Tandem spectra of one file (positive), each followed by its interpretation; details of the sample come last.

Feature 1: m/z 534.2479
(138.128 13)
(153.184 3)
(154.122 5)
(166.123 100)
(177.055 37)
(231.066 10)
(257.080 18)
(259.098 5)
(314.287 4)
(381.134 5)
Low-mass fragments fit 166.123 C10H16NO+, 138.128 C9H16N+. Tentative formulas, best first: C23H40N3O9S+ (score 0.24, explains 87%). Eluted at 272 s.

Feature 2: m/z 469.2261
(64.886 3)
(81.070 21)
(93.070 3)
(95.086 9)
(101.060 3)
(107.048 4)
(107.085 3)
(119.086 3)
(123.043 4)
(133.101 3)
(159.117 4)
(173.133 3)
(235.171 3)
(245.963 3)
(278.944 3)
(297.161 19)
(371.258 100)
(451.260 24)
Low-mass fragments fit 95.086 C7H11+, 81.070 C6H9+. Tentative formulas, best first: C25H33N4O3S+ (score 0.11, explains 71%). Eluted at 247 s.

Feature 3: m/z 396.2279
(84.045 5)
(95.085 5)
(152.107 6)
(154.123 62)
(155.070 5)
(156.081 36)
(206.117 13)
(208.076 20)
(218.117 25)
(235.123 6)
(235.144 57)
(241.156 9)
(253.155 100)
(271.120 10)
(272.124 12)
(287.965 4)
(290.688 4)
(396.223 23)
Tentative formulas, best first: C23H30N3O3+ (score 0.77, explains 79%). If right, neutral C23H29N3O3, [M+H]+. If C23H30N3O3+: fragment formulas: 253.155 C13H21N2O3+, 235.144 C13H19N2O2+, 235.123 C16H15N2+, 218.117 C13H16NO2+, 208.076 C14H10NO+, 206.117 C12H16NO2+, 156.081 C11H10N+, 155.070 C8H11O3+, 154.123 C9H16NO+, 152.107 C9H14NO+, 95.085 C7H11+, 84.045 C4H6NO+. Eluted at 257 s.

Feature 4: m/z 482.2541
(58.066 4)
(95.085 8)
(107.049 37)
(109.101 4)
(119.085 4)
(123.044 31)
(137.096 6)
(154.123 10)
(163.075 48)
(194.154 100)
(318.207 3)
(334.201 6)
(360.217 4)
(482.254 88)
Best ion formula, uncertain: C28H36NO6+. Eluted at 250 s.
Assigned peaks: 482.254: C28H36NO6+ precursor | 334.201: C19H28NO4+ | 194.154: C12H20NO+ | 163.075: C10H11O2+ | 154.123: C9H16NO+ | 137.096: C9H13O+ | 123.044: C7H7O2+ | 119.085: C9H11+ | 107.049: C7H7O+ | 95.085: C7H11+

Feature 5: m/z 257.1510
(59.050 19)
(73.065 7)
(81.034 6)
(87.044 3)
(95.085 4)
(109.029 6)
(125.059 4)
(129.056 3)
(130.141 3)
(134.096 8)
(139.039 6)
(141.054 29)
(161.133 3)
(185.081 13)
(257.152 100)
Low-mass fragments fit 161.133 C12H17+, 141.054 C7H9O3+, 134.096 C9H12N+, 125.059 C7H9O2+, 109.029 C6H5O2+, 95.085 C7H11+, 87.044 C4H7O2+, 81.034 C5H5O+, 73.065 C4H9O+, 59.050 C3H7O+. Eluted at 257 s.

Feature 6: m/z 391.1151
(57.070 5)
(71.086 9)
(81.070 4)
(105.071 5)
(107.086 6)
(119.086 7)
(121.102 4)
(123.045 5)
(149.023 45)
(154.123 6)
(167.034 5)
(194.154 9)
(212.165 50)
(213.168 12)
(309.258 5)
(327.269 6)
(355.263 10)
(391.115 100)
Composition C21H20NaO6+; not identified further. Eluted at 264 s.

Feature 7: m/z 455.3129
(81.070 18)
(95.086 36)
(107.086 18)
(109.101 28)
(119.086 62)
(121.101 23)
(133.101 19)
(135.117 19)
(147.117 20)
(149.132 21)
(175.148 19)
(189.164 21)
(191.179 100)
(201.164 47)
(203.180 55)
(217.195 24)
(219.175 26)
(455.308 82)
Low-mass fragments fit 149.132 C11H17+, 147.117 C11H15+, 135.117 C10H15+, 133.101 C10H13+, 121.101 C9H13+, 119.086 C9H11+, 109.101 C8H13+, 107.086 C8H11+, 95.086 C7H11+, 81.070 C6H9+. Tentative formulas, best first: C22H48O7P+ (score 0.17, explains 100%); C24H43N2O6+ (score 0.09, explains 100%). Eluted at 288 s.

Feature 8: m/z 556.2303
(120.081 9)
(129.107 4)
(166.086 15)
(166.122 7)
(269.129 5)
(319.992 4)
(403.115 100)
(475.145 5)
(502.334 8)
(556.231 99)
Low-mass fragments fit 166.122 C10H16NO+, 120.081 C8H10N+. Tentative formulas, best first: C31H35NNaO7+ (score 0.45, explains 77%); C26H39NO10P+ (score 0.31, explains 77%). Eluted at 272 s.

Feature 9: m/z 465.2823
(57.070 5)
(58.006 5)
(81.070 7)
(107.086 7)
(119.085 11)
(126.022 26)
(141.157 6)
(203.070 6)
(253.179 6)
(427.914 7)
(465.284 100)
Low-mass fragments fit 119.085 C9H11+, 107.086 C8H11+, 81.070 C6H9+, 57.070 C4H9+. Eluted at 248 s.

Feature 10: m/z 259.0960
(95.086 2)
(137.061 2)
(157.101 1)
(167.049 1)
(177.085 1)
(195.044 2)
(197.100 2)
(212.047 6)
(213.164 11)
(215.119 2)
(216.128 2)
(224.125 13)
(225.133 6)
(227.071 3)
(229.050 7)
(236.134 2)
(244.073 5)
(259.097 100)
Best ion formula, uncertain: C15H15O4+. Eluted at 280 s.

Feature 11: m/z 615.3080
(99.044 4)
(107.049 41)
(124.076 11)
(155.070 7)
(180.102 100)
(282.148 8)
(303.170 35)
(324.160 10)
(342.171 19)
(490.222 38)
Low-mass fragments fit 155.070 C8H11O3+, 124.076 C7H10NO+, 107.049 C7H7O+. Eluted at 249 s.

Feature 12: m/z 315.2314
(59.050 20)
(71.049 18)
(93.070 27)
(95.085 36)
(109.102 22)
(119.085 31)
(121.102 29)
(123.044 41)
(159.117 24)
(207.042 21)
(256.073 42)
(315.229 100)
C21H31O2+; most likely C21H30O2 as [M+H]+. No structure assigned. Eluted at 267 s.
Assigned peaks: 315.229: C21H31O2+ precursor | 159.117: C12H15+ | 123.044: C7H7O2+ | 121.102: C9H13+ | 119.085: C9H11+ | 109.102: C8H13+ | 95.085: C7H11+ | 93.070: C7H9+ | 71.049: C4H7O+ | 59.050: C3H7O+

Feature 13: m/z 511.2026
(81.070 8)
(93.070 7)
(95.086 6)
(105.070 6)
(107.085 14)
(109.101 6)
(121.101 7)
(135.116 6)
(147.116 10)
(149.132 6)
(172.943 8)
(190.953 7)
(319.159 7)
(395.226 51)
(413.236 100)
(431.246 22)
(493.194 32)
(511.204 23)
Mass differences fit SO3 to 431.246. Low-mass fragments fit 149.132 C11H17+, 147.116 C11H15+, 135.116 C10H15+, 121.101 C9H13+, 109.101 C8H13+, 107.085 C8H11+, 105.070 C8H9+, 95.086 C7H11+, 93.070 C7H9+, 81.070 C6H9+. Eluted at 268 s.

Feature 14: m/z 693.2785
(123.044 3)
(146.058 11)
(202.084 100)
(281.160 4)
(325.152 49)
Tentative formulas, best first: C38H42N2NaO9+ (score 0.09, explains 93%). Eluted at 248 s.

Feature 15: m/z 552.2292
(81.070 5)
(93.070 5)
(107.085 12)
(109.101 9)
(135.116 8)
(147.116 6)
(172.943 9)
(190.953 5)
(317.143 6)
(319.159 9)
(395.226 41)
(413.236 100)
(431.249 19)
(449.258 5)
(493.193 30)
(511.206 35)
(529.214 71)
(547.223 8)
Low-mass fragments fit 135.116 C10H15+, 109.101 C8H13+, 107.085 C8H11+. Eluted at 271 s.

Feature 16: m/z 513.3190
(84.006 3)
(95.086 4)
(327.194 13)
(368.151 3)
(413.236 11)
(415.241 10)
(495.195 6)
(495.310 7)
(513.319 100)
Best ion formula, uncertain: C29H46NaO6+. Eluted at 270 s.

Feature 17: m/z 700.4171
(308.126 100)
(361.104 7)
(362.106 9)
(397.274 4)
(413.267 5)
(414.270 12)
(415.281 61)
Tentative formulas, best first: C36H63NO10P+ (score 0.42, explains 86%). Eluted at 276 s.

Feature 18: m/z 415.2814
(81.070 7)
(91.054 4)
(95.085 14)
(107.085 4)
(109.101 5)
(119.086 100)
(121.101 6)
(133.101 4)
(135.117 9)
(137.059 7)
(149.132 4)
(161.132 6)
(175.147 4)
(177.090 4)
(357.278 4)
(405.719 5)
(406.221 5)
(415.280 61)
[M+Na]+ of C24H40O4; probably Hyodeoxycholic acid, CC(CCC(=O)O)C1CCC2C3CC(O)C4CC(O)CCC4(C)C3CCC12C or a near isomer. Likely class: Steroids and steroid derivatives. Eluted at 289 s.
Assigned peaks: 415.280: C24H40NaO4+ precursor | 177.090: C11H13O2+ | 161.132: C12H17+ | 137.059: C8H9O2+ | 135.117: C10H15+ | 121.101: C9H13+ | 119.086: C9H11+ | 109.101: C8H13+ | 95.085: C7H11+ | 81.070: C6H9+
Candidates for C24H40O4 [M+Na]+, with the chance of each: Deoxycholic acid, CC(CCC(=O)O)C1CCC2C3CCC4CC(O)CCC4(C)C3CC(O)C12C: 0.29 | CC(CCC(=O)O)C1CCC2C3CCC4(O)CC(O)CCC4(C)C3CCC12C: 0.10 | Isodeoxycholic acid, CC(CCC(=O)O)C1CCC2C3C(O)CC4CCCCC4(C)C3CC(O)C12C: 0.08 | CC(CCC(=O)O)C1CCC2C3CCC4CC(O)CCC4(C)C3C(O)CC12C: 0.08 | Hyodeoxycholic acid, CC(CCC(=O)O)C1CCC2C3CC(O)C4CC(O)CCC4(C)C3CCC12C: 0.07 | not listed: 0.38

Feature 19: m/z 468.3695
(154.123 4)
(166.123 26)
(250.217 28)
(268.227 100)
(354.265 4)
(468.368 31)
Low-mass fragments fit 166.123 C10H16NO+. Tentative formulas, best first: C27H50NO5+ (score 0.46, explains 97%). Eluted at 269 s.

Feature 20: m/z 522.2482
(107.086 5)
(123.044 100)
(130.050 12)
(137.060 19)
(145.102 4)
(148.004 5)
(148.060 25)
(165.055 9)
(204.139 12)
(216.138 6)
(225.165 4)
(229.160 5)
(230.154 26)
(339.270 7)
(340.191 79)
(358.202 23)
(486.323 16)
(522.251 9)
Best ion formula, uncertain: C30H36NO7+. Eluted at 256 s.
Assigned peaks: 522.251: C30H36NO7+ precursor | 358.202: C21H28NO4+ | 340.191: C21H26NO3+ | 230.154: C15H20NO+ | 216.138: C14H18NO+ | 165.055: C9H9O3+ | 148.060: C5H10NO4+ | 145.102: C11H13+ | 137.060: C8H9O2+ | 130.050: C5H8NO3+ | 123.044: C7H7O2+ | 107.086: C8H11+

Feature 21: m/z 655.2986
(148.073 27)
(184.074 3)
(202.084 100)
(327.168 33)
Tentative formulas, best first: C36H44N2NaO8+ (score 0.19, explains 89%). Eluted at 242 s.

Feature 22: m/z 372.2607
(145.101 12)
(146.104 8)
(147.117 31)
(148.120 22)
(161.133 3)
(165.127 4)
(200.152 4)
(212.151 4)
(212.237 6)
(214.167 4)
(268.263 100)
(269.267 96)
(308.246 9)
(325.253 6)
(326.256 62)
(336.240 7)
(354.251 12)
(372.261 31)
Best ion formula, uncertain: C24H35O3+. What was isolated is the M+1 isotope of that ion. Eluted at 283 s.

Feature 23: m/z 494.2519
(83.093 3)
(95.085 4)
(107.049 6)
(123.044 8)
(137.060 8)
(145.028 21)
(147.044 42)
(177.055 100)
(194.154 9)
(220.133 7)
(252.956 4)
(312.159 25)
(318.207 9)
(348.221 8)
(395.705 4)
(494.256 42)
Low-mass fragments fit 123.044 C7H7O2+, 107.049 C7H7O+. Tentative formulas, best first: C22H41NO9P+ (score 0.26, explains 89%); C29H36NO6+ (score 0.14, explains 84%). Eluted at 271 s.

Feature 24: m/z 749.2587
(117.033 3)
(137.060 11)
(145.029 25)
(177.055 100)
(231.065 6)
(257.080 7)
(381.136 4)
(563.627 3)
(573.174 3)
Best ion formula, uncertain: C43H41O12+. Eluted at 286 s.
Assigned peaks: 257.080: C15H13O4+ | 231.065: C13H11O4+ | 177.055: C10H9O3+ | 145.029: C9H5O2+ | 137.060: C8H9O2+

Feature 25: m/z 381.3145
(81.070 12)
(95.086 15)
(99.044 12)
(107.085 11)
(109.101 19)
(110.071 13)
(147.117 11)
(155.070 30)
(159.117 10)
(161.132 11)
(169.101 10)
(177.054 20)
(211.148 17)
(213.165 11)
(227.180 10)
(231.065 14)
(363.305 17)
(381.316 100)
Composition C27H41O+; not identified further. Likely class: Steroids and steroid derivatives. Eluted at 280 s.
Assigned peaks: 381.316: C27H41O+ precursor | 363.305: C27H39+ | 227.180: C17H23+ | 213.165: C16H21+ | 211.148: C16H19+ | 169.101: C13H13+ | 161.132: C12H17+ | 159.117: C12H15+ | 147.117: C11H15+ | 109.101: C8H13+ | 107.085: C8H11+ | 95.086: C7H11+ | 81.070: C6H9+

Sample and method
Organism or sample type: Homo sapiens
Instrument: Q Exactive
Clinical group: rheumatoid arthritis
Time: day 0 of diet
Treatment: Rox diet
Material: feces
Data set: Pilot Data - Human Rheumatoid arthritis
